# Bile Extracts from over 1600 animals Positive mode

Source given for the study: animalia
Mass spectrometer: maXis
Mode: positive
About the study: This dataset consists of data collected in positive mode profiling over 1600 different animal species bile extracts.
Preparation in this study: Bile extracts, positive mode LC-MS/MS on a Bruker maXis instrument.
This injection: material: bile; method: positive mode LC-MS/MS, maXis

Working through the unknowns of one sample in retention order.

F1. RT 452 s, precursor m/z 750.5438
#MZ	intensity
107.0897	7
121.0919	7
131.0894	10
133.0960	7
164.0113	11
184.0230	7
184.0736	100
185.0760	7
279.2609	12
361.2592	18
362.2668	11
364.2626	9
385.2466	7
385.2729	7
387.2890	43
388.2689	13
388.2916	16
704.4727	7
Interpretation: Ion formula probably C43H77NO7P+. Class: Glycerophospholipids.
Fragment ions: m/z 387.2890 C25H39O3+; m/z 362.2668 C22H36NO3+

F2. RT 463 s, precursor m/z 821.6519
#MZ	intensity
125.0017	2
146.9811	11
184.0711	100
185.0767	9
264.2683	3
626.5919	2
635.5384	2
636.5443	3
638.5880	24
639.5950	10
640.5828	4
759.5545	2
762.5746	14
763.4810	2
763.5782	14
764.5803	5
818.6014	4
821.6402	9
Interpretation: A weak lead: SM 43:5;O2, C48H89N2O6P, [M+H]+. This scan alone may not settle the call.
Fragment ions: m/z 821.6402 precursor; m/z 763.5782 C44H80N2O6P+ (loss of C4H10); m/z 762.5746 C45H81NO6P+ (loss of C3H9N); m/z 638.5880 C43H76NO2+ (loss of C5H14NO4P); m/z 184.0711 C5H15NO4P+

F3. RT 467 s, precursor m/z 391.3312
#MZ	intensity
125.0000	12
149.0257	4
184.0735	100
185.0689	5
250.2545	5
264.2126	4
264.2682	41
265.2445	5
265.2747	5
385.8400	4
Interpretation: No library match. Tentative formulas, best first: C24H43N2O2+ 0.58. The first would be C24H42N2O2 as [M+H]+. If C24H43N2O2+: assigned ions: 264.2682 C18H34N+, 250.2545 C17H32N+.

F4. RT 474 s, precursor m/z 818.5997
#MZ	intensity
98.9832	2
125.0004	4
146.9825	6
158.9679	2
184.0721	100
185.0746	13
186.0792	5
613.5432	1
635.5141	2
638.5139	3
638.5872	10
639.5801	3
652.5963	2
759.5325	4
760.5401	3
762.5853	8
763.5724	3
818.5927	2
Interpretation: C48H85NO7P+; most likely C48H84NO7P as [M+H]+. No structure assigned. Class: Glycerophospholipids.
Fragment ions: m/z 818.5927 precursor; m/z 759.5325 C45H76O7P+ (loss of C3H9N); m/z 638.5872 C43H76NO2+ (loss of C5H9O5P); m/z 184.0721 C5H15NO4P+; m/z 146.9825 C4H4O4P+

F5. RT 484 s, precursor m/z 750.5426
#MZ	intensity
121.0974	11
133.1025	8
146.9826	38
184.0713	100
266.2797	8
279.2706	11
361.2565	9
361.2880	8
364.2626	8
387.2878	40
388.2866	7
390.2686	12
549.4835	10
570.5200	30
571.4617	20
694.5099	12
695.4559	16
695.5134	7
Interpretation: C43H77NO7P+; most likely C43H78NO8P as [M+H-H2O]+. No structure assigned. Class: Glycerophospholipids.
Fragment ions: m/z 694.5099 C40H73NO6P+ (loss of C3H4O); m/z 387.2878 C25H39O3+; m/z 184.0713 C5H15NO4P+; m/z 146.9826 C4H4O4P+; m/z 133.1025 C10H13+

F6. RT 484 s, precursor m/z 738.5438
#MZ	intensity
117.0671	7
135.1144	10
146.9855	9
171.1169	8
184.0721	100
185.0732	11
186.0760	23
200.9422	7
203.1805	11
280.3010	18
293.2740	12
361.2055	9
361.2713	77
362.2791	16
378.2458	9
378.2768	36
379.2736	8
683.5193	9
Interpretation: Probably PC O-34:5, C42H76NO7P, as [M+H]+.
Fragment ions: m/z 361.2713 C23H37O3+; m/z 280.3010 C19H38N+; m/z 203.1805 C15H23+; m/z 184.0721 C5H15NO4P+; m/z 171.1169 C13H15+; m/z 135.1144 C10H15+

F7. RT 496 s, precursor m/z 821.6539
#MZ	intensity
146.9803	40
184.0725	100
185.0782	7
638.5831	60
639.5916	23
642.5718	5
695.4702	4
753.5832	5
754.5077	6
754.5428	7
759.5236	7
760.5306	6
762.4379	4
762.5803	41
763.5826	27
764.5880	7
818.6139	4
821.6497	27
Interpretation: Ion formula probably C46H91N2NaO6P+.
Fragment ions: m/z 821.6497 precursor; m/z 762.5803 C43H82NNaO6P+ (loss of C3H9N); m/z 753.5832 C41H83N2NaO6P+ (loss of C5H8)

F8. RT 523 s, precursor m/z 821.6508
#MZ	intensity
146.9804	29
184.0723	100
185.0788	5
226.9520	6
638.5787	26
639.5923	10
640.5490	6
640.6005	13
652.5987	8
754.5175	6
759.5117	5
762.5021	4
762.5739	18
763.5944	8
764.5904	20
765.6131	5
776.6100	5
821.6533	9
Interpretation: Ion formula probably C46H91N2NaO6P+.
Fragment ions: m/z 821.6533 precursor; m/z 764.5904 C43H84NNaO6P+ (loss of C3H7N); m/z 763.5944 C44H85NaO6P+ (loss of C2H6N2); m/z 762.5739 C43H82NNaO6P+ (loss of C3H9N)

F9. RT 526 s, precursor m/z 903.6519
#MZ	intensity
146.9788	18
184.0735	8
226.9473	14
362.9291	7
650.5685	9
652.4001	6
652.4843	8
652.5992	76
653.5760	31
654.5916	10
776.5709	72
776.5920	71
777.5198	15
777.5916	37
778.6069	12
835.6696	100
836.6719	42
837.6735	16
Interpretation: Ion formula probably C50H93N2NaO8P+. This ion alone may not settle the call.
Fragment ions: m/z 777.5198 C41H75N2NaO8P+ (loss of C9H18); m/z 652.4001 C35H59NO8P+; m/z 146.9788 C4N2NaO3+

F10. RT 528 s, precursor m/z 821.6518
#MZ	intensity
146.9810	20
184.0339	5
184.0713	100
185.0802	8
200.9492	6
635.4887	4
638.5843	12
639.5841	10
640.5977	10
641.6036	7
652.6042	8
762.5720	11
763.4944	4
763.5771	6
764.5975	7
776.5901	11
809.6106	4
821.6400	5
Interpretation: Ion formula probably C46H91N2NaO6P+.
Fragment ions: m/z 821.6400 precursor; m/z 776.5901 C44H84NNaO6P+ (loss of C2H7N); m/z 764.5975 C43H84NNaO6P+ (loss of C3H7N); m/z 763.5771 C42H81N2NaO6P+ (loss of C4H10); m/z 762.5720 C43H82NNaO6P+ (loss of C3H9N)

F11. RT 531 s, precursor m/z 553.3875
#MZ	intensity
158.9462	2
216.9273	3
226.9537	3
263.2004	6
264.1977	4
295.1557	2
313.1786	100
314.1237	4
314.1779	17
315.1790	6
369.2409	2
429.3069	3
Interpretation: C30H58NaO5S+; most likely C30H58O5S as [M+Na]+. No structure assigned.
Ranked candidates for C30H58O5S [M+Na]+: 0.37 Didodecyl 3,3'-sulphinylbispropionate, CCCCCCCCCCCCOC(=O)CC[S+]([O-])CCC(=O)OCCCCCCCCCCCC; 0.63 something else

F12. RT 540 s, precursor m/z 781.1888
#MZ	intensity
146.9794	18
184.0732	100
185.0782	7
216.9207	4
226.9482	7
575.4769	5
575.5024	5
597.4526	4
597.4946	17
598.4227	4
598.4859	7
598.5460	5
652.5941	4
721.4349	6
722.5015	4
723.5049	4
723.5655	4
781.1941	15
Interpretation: Likely siloxane background ion. This scan alone may not settle the call.

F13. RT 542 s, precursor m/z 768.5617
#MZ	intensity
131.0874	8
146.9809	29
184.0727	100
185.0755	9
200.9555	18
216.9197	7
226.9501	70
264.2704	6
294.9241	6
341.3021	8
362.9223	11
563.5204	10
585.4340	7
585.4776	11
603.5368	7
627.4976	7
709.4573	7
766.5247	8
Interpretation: Ion formula probably C43H79NO8P+.
Fragment ions: m/z 603.5368 C39H71O4+ (loss of C4H8NO4P); m/z 341.3021 C21H41O3+; m/z 264.2704 C18H34N+

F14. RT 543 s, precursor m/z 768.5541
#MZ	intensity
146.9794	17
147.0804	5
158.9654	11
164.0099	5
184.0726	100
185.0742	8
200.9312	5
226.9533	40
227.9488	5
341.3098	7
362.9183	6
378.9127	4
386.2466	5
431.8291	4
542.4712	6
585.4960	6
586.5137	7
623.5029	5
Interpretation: Ion formula probably C43H79NO8P+.
Fragment ions: m/z 184.0726 C5H15NO4P+; m/z 164.0099 C4H7NO4P+; m/z 147.0804 C10H11O+

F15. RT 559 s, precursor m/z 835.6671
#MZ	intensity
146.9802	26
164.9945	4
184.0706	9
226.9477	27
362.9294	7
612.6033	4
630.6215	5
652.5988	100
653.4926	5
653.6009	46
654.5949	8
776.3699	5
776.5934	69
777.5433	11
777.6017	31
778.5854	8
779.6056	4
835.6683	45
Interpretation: A weak lead: SM 44:4;O3, C49H93N2O7P, [M+H-H2O]+. This scan alone may not settle the call.
Fragment ions: m/z 835.6683 precursor; m/z 776.5934 C46H83NO6P+ (loss of C3H9N); m/z 184.0706 C5H15NO4P+; m/z 164.9945 C4H6O5P+

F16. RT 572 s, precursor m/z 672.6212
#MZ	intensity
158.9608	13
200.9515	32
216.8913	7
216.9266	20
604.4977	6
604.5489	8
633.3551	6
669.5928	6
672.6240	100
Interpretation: Likely inorganic or metal-containing ion. This scan alone may not settle the call.

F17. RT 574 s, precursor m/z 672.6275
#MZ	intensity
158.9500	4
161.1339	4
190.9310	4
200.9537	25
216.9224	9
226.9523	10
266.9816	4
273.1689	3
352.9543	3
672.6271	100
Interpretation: Likely inorganic or metal-containing ion. This scan alone may not settle the call.

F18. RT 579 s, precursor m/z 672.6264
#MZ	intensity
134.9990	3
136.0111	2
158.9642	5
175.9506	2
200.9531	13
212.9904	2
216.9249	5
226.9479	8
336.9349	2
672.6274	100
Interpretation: Likely inorganic or metal-containing ion.

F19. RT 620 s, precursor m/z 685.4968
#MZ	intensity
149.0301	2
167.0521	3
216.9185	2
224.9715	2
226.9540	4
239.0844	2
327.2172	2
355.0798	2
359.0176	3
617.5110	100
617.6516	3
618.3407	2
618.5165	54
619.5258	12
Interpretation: Likely siloxane background ion. This scan alone may not settle the call.

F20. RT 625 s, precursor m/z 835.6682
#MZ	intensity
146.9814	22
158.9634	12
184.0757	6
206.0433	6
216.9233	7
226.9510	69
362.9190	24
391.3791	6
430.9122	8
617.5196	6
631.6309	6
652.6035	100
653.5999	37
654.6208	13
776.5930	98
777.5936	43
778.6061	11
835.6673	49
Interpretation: C47H93N2NaO6P+; most likely C47H93N2O6P as [M+Na]+. No structure assigned.
Fragment ions: m/z 835.6673 precursor; m/z 778.6061 C44H86NNaO6P+ (loss of C3H7N); m/z 776.5930 C44H84NNaO6P+ (loss of C3H9N); m/z 184.0757 C12H10NO+; m/z 146.9814 C2H5NaO4P+

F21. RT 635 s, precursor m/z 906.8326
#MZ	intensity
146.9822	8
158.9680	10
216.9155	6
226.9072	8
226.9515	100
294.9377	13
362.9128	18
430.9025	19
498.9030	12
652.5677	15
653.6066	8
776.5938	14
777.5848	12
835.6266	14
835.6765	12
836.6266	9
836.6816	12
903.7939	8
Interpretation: Reads as salt cluster ion (C13H13O26Na14+). This scan alone may not settle the call.

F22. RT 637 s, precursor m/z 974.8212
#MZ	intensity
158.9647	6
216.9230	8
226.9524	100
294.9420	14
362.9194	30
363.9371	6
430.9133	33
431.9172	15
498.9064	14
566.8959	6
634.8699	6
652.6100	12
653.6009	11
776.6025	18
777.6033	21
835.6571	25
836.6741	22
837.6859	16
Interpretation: Ion formula probably C63H108NO6+. This scan alone may not settle the call. Much of the strong signal is not assigned to this ion.

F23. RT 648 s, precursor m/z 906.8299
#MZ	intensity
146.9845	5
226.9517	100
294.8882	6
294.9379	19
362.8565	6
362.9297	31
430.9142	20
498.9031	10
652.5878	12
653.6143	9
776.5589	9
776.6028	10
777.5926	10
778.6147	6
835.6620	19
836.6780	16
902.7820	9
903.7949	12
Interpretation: Reads as salt cluster ion (C13H13O26Na14+). This scan alone may not settle the call.

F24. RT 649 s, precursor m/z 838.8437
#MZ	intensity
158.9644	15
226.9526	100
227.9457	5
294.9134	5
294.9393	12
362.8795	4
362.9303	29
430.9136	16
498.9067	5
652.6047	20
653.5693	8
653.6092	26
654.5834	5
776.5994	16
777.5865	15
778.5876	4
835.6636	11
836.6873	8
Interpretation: Reads as salt cluster ion (C12H8O20F6Na11+). This scan alone may not settle the call.

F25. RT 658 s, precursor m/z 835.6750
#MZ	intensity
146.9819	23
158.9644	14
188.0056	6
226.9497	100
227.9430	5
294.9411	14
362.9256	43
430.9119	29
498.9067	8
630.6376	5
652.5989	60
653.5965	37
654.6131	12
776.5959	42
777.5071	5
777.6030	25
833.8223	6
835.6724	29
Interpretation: Composition C47H93N2NaO6P+; not identified further. Class: Sphingolipids.
Fragment ions: m/z 835.6724 precursor; m/z 777.6030 C45H87NaO6P+ (loss of C2H6N2); m/z 776.5959 C44H84NNaO6P+ (loss of C3H9N)
